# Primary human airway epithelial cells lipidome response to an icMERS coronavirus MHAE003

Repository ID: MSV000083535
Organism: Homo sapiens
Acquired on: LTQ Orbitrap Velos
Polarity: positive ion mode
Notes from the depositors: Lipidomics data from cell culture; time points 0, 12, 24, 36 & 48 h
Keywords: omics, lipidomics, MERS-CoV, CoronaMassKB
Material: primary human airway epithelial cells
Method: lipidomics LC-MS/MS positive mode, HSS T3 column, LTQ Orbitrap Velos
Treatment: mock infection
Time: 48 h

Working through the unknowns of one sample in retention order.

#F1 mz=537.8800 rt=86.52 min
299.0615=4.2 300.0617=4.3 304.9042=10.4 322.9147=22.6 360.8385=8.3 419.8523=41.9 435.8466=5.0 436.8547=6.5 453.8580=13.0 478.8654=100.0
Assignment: Reads as inorganic or metal-containing ion.

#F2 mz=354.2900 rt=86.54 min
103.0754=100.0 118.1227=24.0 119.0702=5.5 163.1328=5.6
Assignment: Fragments with one fitting formula: 119.0702 C5H11O3+, 118.1227 C6H16NO+.

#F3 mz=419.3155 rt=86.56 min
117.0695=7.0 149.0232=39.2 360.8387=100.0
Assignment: Ion C26H43O4+, likely [M+H]+ of C26H42O4; structure open. Much of the strong signal is not assigned to this ion.

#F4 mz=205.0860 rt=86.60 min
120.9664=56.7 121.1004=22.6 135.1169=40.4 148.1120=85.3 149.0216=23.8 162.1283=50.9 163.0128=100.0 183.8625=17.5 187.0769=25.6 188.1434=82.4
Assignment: Neutral losses: H2O to 187.0769.

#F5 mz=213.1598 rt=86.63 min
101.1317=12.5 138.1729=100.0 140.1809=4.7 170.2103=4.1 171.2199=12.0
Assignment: Ion formula C11H21N2O2+; adduct and structure open. A better scan would help confirm this. Much of the strong signal is not assigned to this ion.

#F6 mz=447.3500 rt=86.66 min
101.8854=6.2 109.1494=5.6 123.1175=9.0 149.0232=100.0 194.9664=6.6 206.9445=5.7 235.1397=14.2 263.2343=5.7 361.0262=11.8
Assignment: Fragments with one fitting formula: 123.1175 C9H15+. Candidate ion formulas, none certain: C25H51O4S+ (40% of fragment height).

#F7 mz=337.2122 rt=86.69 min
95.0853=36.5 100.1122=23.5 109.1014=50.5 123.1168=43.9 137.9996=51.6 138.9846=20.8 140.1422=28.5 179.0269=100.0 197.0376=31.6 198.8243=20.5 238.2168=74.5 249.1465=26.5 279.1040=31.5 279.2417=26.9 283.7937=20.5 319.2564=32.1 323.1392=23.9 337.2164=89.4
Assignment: Fragments with one fitting formula: 123.1168 C9H15+, 109.1014 C8H13+, 100.1122 C6H14N+, 95.0853 C7H11+.

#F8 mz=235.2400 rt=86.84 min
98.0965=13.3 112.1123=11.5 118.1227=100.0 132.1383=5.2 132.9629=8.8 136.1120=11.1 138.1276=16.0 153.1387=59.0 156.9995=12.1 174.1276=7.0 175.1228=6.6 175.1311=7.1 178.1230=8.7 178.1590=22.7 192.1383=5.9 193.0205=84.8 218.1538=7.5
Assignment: Possibly a dimer of the ion at 118.1227. Fragments with one fitting formula: 118.1227 C6H16NO+.
